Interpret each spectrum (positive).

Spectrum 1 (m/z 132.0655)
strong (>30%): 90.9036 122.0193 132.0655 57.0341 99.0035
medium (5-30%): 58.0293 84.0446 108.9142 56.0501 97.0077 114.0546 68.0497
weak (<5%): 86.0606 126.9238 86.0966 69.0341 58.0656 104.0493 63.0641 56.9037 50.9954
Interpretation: Ion formula C5H10NO3+; adduct and structure open. Much of the strong signal is not assigned to this ion. tR 53 s.

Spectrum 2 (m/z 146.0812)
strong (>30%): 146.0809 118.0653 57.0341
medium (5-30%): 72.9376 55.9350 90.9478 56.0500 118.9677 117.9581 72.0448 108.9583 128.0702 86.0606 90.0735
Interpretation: Tentative composition C6H12NO3+. tR 55 s.

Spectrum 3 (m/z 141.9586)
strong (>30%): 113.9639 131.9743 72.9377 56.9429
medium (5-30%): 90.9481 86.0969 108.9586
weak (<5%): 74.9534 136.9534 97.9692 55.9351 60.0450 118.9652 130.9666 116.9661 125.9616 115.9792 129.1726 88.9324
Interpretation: Reads as inorganic or metal-containing ion. (p = 0.80). tR 136 s.

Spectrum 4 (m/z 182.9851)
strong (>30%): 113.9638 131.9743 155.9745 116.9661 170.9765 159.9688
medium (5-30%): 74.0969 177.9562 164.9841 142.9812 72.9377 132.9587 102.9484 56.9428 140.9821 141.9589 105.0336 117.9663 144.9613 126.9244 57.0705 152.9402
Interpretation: Reads as inorganic or metal-containing ion. (p = 0.80). tR 129 s.

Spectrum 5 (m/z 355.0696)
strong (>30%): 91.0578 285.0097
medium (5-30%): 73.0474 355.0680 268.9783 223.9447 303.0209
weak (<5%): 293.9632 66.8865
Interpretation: Reads as siloxane background ion. (p = 0.95). tR 59 s.

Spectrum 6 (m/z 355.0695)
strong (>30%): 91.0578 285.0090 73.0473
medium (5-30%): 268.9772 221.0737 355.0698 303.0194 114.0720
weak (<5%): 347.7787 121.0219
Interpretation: Reads as siloxane background ion. (p = 0.95). tR 102 s.

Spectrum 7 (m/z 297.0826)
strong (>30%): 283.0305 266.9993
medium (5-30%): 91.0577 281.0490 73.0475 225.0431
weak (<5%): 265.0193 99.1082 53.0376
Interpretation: Reads as iron adduct ion (FeC10H25O4S+). (p = 0.68). tR 122 s.

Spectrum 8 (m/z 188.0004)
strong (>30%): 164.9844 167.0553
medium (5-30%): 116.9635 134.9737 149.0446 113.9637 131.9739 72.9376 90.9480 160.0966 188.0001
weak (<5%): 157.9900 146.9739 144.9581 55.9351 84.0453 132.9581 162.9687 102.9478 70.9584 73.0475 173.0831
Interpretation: Reads as inorganic or metal-containing ion. (p = 0.80). tR 61 s.

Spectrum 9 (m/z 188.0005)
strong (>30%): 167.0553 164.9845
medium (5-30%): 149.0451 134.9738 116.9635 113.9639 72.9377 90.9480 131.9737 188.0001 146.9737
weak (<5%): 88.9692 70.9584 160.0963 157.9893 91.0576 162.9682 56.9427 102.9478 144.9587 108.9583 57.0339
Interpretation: Reads as inorganic or metal-containing ion. (p = 0.80). tR 121 s.

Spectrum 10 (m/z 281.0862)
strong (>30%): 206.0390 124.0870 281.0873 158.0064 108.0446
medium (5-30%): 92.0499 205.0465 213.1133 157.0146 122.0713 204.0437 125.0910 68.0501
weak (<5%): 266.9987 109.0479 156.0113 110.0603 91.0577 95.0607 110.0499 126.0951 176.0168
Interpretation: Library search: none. Formula: undetermined. tR 102 s.

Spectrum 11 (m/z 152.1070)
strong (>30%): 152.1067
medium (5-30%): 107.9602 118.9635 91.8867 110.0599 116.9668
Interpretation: Likely formula C9H13NO ([M+H]+, ion C9H14NO+). tR 79 s.

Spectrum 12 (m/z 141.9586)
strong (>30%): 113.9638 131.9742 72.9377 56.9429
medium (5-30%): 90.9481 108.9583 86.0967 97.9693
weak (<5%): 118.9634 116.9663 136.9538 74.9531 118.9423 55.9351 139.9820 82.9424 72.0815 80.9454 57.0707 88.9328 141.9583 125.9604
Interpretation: Reads as inorganic or metal-containing ion. (p = 0.80). tR 92 s.

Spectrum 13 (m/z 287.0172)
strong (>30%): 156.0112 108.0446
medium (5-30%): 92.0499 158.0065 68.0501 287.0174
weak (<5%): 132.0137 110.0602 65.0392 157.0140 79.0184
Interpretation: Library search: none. Formula: undetermined. tR 135 s.

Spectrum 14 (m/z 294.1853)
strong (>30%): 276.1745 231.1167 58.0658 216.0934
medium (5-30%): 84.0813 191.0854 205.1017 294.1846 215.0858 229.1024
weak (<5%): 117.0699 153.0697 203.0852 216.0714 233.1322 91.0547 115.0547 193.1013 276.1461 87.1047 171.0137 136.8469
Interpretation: [M+H]+ of C20H23NO, probably E-10-Hydroxyamitriptyline, CN(C)CCC=C1c2ccccc2CC(O)c2ccccc21. Likely class: Dibenzocycloheptenes. (p = 0.72). tR 143 s.
Fragment ions: 58.0658: C3H8N+ dimethyliminium; 84.0813: C5H10N+; 117.0699: C9H9+ (C11H15NO lost); 191.0854: C15H11+ (C5H13NO lost); 205.1017: C16H13+ (C4H11NO lost); 216.0934: C17H12+•; 231.1167: C18H15+ (C2H9NO lost); 276.1745: C20H22N+ (H2O lost); 294.1846: C20H24NO+ precursor
Chance of each structure for C20H23NO [M+H]+: 0.72 E-10-Hydroxyamitriptyline, CN(C)CCC=C1c2ccccc2CC(O)c2ccccc21; 0.05 CN(C)CCCC1(O)c2ccccc2C=Cc2ccccc21; 0.23 none of these

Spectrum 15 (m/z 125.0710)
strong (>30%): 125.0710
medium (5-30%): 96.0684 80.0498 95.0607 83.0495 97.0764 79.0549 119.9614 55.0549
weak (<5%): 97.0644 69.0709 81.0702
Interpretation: Likely formula C6H8N2O ([M+H]+, ion C6H9N2O+). (p = 0.71). tR 135 s.
Fragment ions: 55.0549: C4H7+ (C2H2N2O lost); 69.0709: C5H9+ (CN2O lost); 80.0498: C5H6N+ (CH3NO lost); 83.0495: C5H7O+ (CH2N2 lost); 95.0607: C5H7N2+ (CH2O lost); 97.0764: C5H9N2+ (CO lost); 125.0710: C6H9N2O+ precursor

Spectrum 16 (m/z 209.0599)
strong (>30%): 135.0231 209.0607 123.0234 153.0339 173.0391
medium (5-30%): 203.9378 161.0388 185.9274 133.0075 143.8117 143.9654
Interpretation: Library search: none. Formula candidates: C14H9O2+, score 0.89. Losses from the precursor: 2 H2O to 173.0391. tR 93 s.

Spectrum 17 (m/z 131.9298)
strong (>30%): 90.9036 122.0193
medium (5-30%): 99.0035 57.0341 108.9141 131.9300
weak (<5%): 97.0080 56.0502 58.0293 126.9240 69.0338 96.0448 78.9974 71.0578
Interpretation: Reads as iron adduct ion (FeC2H3NCl+). (p = 0.97). tR 119 s.

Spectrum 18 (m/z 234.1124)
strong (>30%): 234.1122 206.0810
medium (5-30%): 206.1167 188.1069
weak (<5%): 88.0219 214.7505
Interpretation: Likely formula C13H15NO3 ([M+H]+, ion C13H16NO3+). (p = 0.89). tR 52 s.
Fragment ions: 188.1069: C12H14NO+ (CH2O2 lost); 206.0810: C11H12NO3+ (C2H4 lost); 234.1122: C13H16NO3+ precursor

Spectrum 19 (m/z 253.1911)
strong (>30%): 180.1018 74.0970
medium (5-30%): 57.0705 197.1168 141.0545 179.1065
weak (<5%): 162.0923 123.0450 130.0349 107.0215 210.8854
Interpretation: Tentative composition C14H25N2O2+. (p = 0.66). tR 126 s.
Fragment ions: 57.0705: C4H9+ (C10H16N2O2 lost); 74.0970: C4H12N+ (C10H13NO2 lost); 179.1065: C11H15O2+ (C3H10N2 lost); 180.1018: C10H14NO2+ (C4H11N lost)

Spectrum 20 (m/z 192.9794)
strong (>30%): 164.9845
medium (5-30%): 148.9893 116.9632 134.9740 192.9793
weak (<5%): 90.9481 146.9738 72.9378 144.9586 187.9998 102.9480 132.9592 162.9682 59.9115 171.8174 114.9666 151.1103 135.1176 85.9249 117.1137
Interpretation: Reads as inorganic or metal-containing ion. (p = 0.80). tR 145 s.

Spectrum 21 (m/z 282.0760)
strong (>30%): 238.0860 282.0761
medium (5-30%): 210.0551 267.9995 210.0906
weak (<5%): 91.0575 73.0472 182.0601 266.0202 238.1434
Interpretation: Likely formula C16H11NO4 ([M+H]+, ion C16H12NO4+). (p = 0.80). tR 24 s.
Fragment ions: 210.0551: C13H8NO2+ (C3H4O2 lost); 210.0906: C14H12NO+ (C2O3 lost); 238.0860: C15H12NO2+ (CO2 lost); 282.0761: C16H12NO4+ precursor

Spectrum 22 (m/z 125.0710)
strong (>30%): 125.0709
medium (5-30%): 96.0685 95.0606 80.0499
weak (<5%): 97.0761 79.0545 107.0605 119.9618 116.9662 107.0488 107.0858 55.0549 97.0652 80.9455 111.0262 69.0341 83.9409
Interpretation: Likely formula C6H8N2O ([M+H]+, ion C6H9N2O+). (p = 0.71). tR 107 s.
Fragment ions: 55.0549: C4H7+ (C2H2N2O lost); 69.0341: C4H5O+ (C2H4N2 lost); 80.0499: C5H6N+ (CH3NO lost); 95.0606: C5H7N2+ (CH2O lost); 97.0761: C5H9N2+ (CO lost); 107.0605: C6H7N2+ (H2O lost); 125.0709: C6H9N2O+ precursor

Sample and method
Mass spectrometer: Q Exactive HF
Preparation in this study: Cell extract incubated 2 h with E. coli CutA, precipitated/extracted with ethyl acetate, dried, resuspended in 50% MeOH; LC-MS on Q Exactive HF.
Run type: pooled QC
Project: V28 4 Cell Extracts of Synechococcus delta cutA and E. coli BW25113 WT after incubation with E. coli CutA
